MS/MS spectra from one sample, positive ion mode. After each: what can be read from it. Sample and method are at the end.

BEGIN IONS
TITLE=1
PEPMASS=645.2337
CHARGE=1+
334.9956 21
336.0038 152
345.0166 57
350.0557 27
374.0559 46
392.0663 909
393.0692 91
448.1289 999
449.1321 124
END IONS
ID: Tentative composition C33H39O13+. What was isolated is the M+2 isotope of that ion. RT 277 s.

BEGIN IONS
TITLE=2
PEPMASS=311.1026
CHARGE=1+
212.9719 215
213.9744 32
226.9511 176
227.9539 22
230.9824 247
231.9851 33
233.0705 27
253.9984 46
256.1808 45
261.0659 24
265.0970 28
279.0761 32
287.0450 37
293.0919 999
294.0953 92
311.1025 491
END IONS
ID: Mass differences fit H2O to 293.0919. Candidate ion formulas, none certain: C17H15N2O4+ (score 0.85, explains 38%). If right, neutral C17H14N2O4, [M+H]+. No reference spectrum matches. RT 278 s.

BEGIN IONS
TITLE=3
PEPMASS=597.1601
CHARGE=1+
203.0703 108 C12H11O3+
228.0595 77
230.0753 123
231.0646 91 C13H11O4+
243.0652 175 C14H11O4+
247.0602 124 C13H11O5+
255.0652 232 C15H11O4+
258.0701 167
275.0550 82 C14H11O6+
287.0913 170 C16H15O5+
303.0863 91 C16H15O6+
307.0135 128
335.0085 79
370.1223 89
391.0712 172
392.0781 104
455.1113 58 C27H19O7+ (loss of C3H10O6)
457.1279 73 C27H21O7+ (loss of C3H8O6)
471.1439 61 C28H23O7+ (loss of C2H6O6)
579.1497 417 C30H27O12+ (loss of H2O)
580.1522 76
597.1589 999 C30H29O13+ (precursor)
END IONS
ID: C30H29O13+; most likely C30H28O13 as [M+H]+. No structure assigned. Estimated probability 0.83. RT 281 s.

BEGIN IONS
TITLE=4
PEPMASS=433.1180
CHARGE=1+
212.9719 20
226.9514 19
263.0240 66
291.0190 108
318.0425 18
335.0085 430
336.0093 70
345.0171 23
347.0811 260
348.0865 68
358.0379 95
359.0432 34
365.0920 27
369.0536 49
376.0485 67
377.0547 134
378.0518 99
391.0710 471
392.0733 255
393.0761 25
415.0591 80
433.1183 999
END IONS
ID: Mass differences fit C3H6 to 391.0710, C4H8 to 377.0547. Candidate ion formulas, none certain: C27H17N2O4+ (score 0.67, explains 61%); C19H21N4O6S+ (score 0.30, explains 70%). If right, neutral C27H16N2O4, [M+H]+. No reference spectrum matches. RT 281 s.

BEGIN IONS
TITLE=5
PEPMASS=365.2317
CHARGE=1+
107.0855 92 C8H11+
109.1012 120 C8H13+
119.0855 91 C9H11+
123.0441 102 C7H7O2+
133.1012 261 C10H13+
151.1118 132 C10H15O+
156.1021 111
175.1119 164 C12H15O+ (loss of C9H18O4)
175.1481 107 C13H19+ (loss of C8H14O5)
189.1639 112 C14H21+ (loss of C7H12O5)
198.1126 201
203.1067 999 C13H15O2+ (loss of C8H18O3)
204.1101 92
283.2056 108 C20H27O+ (loss of CH6O4)
301.2160 160 C20H29O2+ (loss of CH2O2 + H2O)
311.2006 190 C21H27O2+ (loss of 3 H2O)
319.0600 177
323.1964 328
329.2110 529 C21H29O3+ (loss of 2 H2O)
347.0551 100
347.2214 366 C21H31O4+ (loss of H2O)
365.2317 205 C21H33O5+ (precursor)
END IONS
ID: C21H33O5+; most likely C21H32O5 as [M+H]+. No structure assigned. Estimated probability 0.89. RT 281 s.

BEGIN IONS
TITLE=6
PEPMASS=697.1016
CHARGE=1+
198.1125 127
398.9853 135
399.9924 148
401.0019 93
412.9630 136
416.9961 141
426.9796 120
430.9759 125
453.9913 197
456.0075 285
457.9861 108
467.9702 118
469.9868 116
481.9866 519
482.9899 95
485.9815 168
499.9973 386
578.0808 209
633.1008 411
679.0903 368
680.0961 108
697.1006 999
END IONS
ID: Mass differences fit H2O to 679.0903. Formula: undetermined. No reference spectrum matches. RT 283 s.

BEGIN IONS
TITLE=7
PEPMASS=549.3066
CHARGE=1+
67.0543 239 C5H7+
85.0648 674 C5H9O+
95.0491 269 C6H7O+
95.0855 235 C7H11+
113.0597 695 C6H9O2+
123.0804 220 C8H11O+
187.1481 334 C14H19+
267.1743 329 C19H23O+
281.1898 159 C20H25O+
285.1848 195 C19H25O2+
295.1694 219 C20H23O2+
295.2054 511 C21H27O+
297.2210 849 C21H29O+
351.2319 211 C24H31O2+ (loss of C6H14O7)
391.2627 235 C27H35O2+ (loss of C3H10O7)
409.2731 570 C27H37O3+ (loss of C3H8O6)
427.2835 252 C27H39O4+ (loss of C3H6O5)
473.2530 382 C27H37O7+ (loss of C3H8O2)
509.0762 199
531.2952 999 C30H43O8+ (loss of H2O)
532.2983 178
549.3052 514 C30H45O9+ (precursor)
END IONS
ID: C30H45O9+; most likely C30H44O9 as [M+H]+. No structure assigned. Class: Steroids and steroid derivatives. Estimated probability 0.84. RT 287 s.

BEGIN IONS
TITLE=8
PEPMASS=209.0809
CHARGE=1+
84.9597 110
85.0285 55 C4H5O2+ (loss of C7H8O2)
112.0394 44
120.0808 38
125.0599 45 C7H9O2+ (loss of C4H4O2)
143.9969 52
149.0598 102 C9H9O2+ (loss of C2H4O2)
149.0963 37
151.0390 507 C8H7O3+ (loss of C3H6O)
154.0499 249
163.0753 207 C10H11O2+ (loss of CH2O2)
164.0703 110
167.0703 341 C9H11O3+ (loss of C2H2O)
167.1067 151
168.0652 215
168.1003 76
180.0656 57
181.0858 167 C10H13O3+ (loss of CO)
182.0812 309
191.0703 770 C11H11O3+ (loss of H2O)
192.0731 43
209.0808 999 C11H13O4+ (precursor)
END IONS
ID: Composition C11H13O4+; not identified further. A better scan would help confirm this. Estimated probability 0.98. RT 287 s.

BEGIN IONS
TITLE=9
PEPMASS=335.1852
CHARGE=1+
95.0492 216 C6H7O+
121.1012 132 C9H13+
123.0440 324 C7H7O2+
155.0703 166 C8H11O3+ (loss of C11H16O2)
161.0961 147 C11H13O+ (loss of C8H14O4)
163.1117 394 C11H15O+ (loss of C8H12O4)
181.1223 247 C11H17O2+ (loss of C8H10O3)
238.9711 284
239.1431 135 C17H19O+ (loss of C2H8O4)
257.0808 999
257.1535 203 C17H21O2+ (loss of C2H6O3)
265.9984 125
267.1380 243 C18H19O2+ (loss of CH8O3)
271.0445 119
275.0914 135
285.1484 265 C18H21O3+ (loss of CH6O2)
289.0546 134
293.9933 348
294.0607 247
303.1589 119 C18H23O4+ (loss of CH4O)
317.1746 245 C19H25O4+ (loss of H2O)
335.1847 453 C19H27O5+ (precursor)
END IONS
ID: C19H27O5+; most likely C19H26O5 as [M+H]+. No structure assigned. Estimated probability 0.75. RT 289 s.

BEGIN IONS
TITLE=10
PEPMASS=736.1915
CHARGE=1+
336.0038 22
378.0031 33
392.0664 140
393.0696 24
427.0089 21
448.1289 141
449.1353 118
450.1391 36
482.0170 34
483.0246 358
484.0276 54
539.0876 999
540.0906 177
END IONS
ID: Formula: undetermined. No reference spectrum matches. RT 290 s.

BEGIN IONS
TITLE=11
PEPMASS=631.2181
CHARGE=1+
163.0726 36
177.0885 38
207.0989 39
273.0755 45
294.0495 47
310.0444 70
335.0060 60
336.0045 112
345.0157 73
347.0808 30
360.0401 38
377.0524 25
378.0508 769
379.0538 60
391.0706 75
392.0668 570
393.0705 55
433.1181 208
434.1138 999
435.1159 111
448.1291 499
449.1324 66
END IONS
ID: Formula: undetermined. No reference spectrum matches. RT 293 s.

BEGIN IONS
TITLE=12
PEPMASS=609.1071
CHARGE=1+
177.0546 48 C10H9O3+
203.0341 138 C11H7O4+
243.0652 90 C14H11O4+
259.0394 66
271.0605 69 C15H11O5+
272.0676 184 C15H12O5+•
273.0759 873 C15H13O5+
274.0796 75
275.0367 124 C14H11O4S+
277.0533 60 C14H13O4S+
278.0661 61
288.0625 92
289.0707 999 C15H13O6+
290.0743 82
291.0321 160 C14H11O5S+
303.0321 454 C15H11O5S+
304.0373 63
305.0114 42 C14H9O6S+
305.0486 41 C15H13O5S+
319.0271 230 C15H11O6S+
321.0438 54 C15H13O6S+
567.0844 63
END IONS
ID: C30H25O12S+; most likely C30H24O12S as [M+H]+. No structure assigned. Estimated probability 0.75. RT 293 s.

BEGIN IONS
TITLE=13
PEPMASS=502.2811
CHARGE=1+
146.0601 297 C9H8NO+
150.0551 62 C8H8NO2+
159.1169 39
164.0706 202 C9H10NO2+
172.0393 317 C10H6NO2+
185.1326 41 C14H17+
190.0500 682 C10H8NO3+
191.0537 40
203.1431 76 C14H19O+
215.1795 52 C16H23+
243.1746 41 C17H23O+
257.1900 63 C18H25O+
275.2007 64 C18H27O2+
303.1957 38
406.0815 57
436.2479 30
462.1446 52
466.2591 64 C28H36NO5+ (loss of 2 H2O)
483.2711 55
484.2696 999 C28H38NO6+ (loss of H2O)
485.2734 192
502.2845 411 C28H40NO7+ (precursor)
END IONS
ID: C28H40NO7+; most likely C28H39NO7 as [M+H]+. No structure assigned. Estimated probability 0.88. RT 294 s.

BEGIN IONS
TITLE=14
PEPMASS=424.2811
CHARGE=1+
85.0648 27
128.0706 45 C6H10NO2+
197.0809 37
197.1288 37
220.1695 187 C14H22NO+
265.1910 999 C15H25N2O2+ (loss of C7H13NO3)
266.1944 109
269.1859 24
283.1696 46 C19H23O2+ (loss of C3H15N3O3)
293.1860 173 C16H25N2O3+ (loss of C6H13NO2)
311.1991 22
407.2563 52
424.2783 208 C22H38N3O5+ (precursor)
END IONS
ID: C22H38N3O5+; most likely C22H37N3O5 as [M+H]+. No structure assigned. Estimated probability 0.75. RT 296 s.

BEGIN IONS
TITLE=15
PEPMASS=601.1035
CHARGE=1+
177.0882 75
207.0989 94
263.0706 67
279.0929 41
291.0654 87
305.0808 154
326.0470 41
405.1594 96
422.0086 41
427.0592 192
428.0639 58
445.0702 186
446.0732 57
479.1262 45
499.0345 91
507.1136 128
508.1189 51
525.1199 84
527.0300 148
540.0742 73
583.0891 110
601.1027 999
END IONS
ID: Formula: undetermined. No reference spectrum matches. RT 297 s.

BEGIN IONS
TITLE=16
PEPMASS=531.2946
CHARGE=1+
85.0648 67 C5H9O+
97.0648 110 C6H9O+
109.0648 141 C7H9O+
113.0598 69 C6H9O2+
121.0648 76 C8H9O+
123.0805 172 C8H11O+
151.0727 244
165.0884 242
195.0991 138
220.0945 87
267.1743 172 C19H23O+
295.2053 69 C21H27O+
297.2209 80 C21H29O+
334.1589 74
335.2201 95
391.2628 148 C27H35O2+ (loss of C3H8O6)
408.2611 120
409.2730 310 C27H37O3+ (loss of C3H6O5)
512.3028 67
513.1189 176
513.2856 99 C30H41O7+ (loss of H2O)
531.2929 999 C30H43O8+ (precursor)
END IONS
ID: Tentative composition C30H43O8+. Estimated probability 0.63. RT 297 s.

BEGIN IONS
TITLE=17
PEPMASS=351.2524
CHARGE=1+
71.0128 322 C3H3O2+
81.0699 298 C6H9+
85.0648 719 C5H9O+
95.0856 540 C7H11+
107.0856 332 C8H11+
109.1012 549 C8H13+
113.0961 469 C7H13O+
119.0855 332 C9H11+
121.1012 320 C9H13+
137.0961 345 C9H13O+
163.1482 282 C12H19+ (loss of C9H16O4)
177.1637 307 C13H21+ (loss of C8H14O4)
212.9719 999
226.9513 706
230.9825 926
253.9986 466
263.2368 332 C18H31O+ (loss of C3H4O3)
287.0440 517
306.0842 540
310.0612 377
333.2422 741 C21H33O3+ (loss of H2O)
351.2537 333 C21H35O4+ (precursor)
END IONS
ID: C21H35O4+; most likely C21H34O4 as [M+H]+. No structure assigned. Estimated probability 0.76. RT 298 s.

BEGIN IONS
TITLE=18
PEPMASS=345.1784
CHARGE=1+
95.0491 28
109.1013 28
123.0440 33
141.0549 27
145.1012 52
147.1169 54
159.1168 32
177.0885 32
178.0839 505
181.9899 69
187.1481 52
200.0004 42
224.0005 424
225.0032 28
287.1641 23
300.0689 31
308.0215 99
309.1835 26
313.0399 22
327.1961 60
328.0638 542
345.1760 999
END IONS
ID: Fragments with one fitting formula: 159.1168 C12H15+, 147.1169 C11H15+, 145.1012 C11H13+, 123.0440 C7H7O2+, 109.1013 C8H13+, 95.0491 C6H7O+. Formula: undetermined. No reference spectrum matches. RT 298 s.

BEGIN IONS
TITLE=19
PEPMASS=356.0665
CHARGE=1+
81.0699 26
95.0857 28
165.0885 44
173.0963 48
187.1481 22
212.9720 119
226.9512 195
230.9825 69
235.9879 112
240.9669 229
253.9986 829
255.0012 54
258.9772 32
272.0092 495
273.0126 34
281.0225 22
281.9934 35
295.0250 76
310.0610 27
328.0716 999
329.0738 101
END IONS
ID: Tentative composition C19H15O5S+. What was isolated is the M+1 isotope of that ion. RT 301 s.

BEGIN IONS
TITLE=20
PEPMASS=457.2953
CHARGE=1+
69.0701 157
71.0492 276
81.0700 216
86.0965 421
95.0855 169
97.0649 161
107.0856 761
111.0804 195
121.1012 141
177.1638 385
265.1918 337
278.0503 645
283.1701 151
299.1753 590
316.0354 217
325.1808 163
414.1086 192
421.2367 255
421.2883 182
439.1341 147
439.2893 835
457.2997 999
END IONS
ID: Fragments with one fitting formula: 121.1012 C9H13+, 111.0804 C7H11O+, 107.0856 C8H11+, 97.0649 C6H9O+, 95.0855 C7H11+, 86.0965 C5H12N+, 81.0700 C6H9+, 71.0492 C4H7O+, 69.0701 C5H9+. Commonly read as 86.0965 (leucine or isoleucine immonium), though other structures fit. Formula: undetermined. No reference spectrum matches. RT 301 s.

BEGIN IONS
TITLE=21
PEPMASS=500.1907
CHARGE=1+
154.0862 567 C8H12NO2+
156.1019 610 C8H14NO2+
163.0728 195
177.0884 306
200.0925 142 C9H14NO4+
257.0807 380 C15H13O4+
269.0811 209 C16H13O4+
283.0964 283 C17H15O4+
299.0905 264 C17H15O5+
309.0754 288 C18H13O5+ (loss of C8H17NO4)
329.0991 194
404.1500 218 C24H22NO5+ (loss of C2H8O4)
405.1515 290
422.1593 999 C24H24NO6+ (loss of C2H6O3)
423.1625 185
436.1752 628 C25H26NO6+ (loss of CH2O2 + H2O)
441.2607 623
442.2639 223
450.1544 511 C25H24NO7+ (loss of CH6O2)
464.1727 178
481.2541 251
482.2601 160
END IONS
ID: C26H30NO9+; most likely C26H29NO9 as [M+H]+. No structure assigned. Estimated probability 0.87. RT 302 s.

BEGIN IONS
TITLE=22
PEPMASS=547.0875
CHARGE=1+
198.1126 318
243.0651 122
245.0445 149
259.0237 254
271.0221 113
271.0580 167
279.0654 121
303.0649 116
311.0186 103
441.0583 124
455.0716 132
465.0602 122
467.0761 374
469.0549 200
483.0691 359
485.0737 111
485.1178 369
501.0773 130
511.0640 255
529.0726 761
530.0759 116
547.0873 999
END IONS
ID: C28H19O12+; most likely C28H18O12 as [M+H]+. No structure assigned. RT 303 s.

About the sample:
Source: Alternaria
MS platform: Q Exactive
Preparation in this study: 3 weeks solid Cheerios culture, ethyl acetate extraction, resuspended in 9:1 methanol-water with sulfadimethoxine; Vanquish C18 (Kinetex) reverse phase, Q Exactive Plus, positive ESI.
Material: fungal culture extract
Extract: ethyl acetate
Time: 3 weeks
Method: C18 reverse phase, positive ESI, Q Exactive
Title: Chemical and Genetic Fungal Diversity
Tags: LCMS, ALTERNARIA
MassIVE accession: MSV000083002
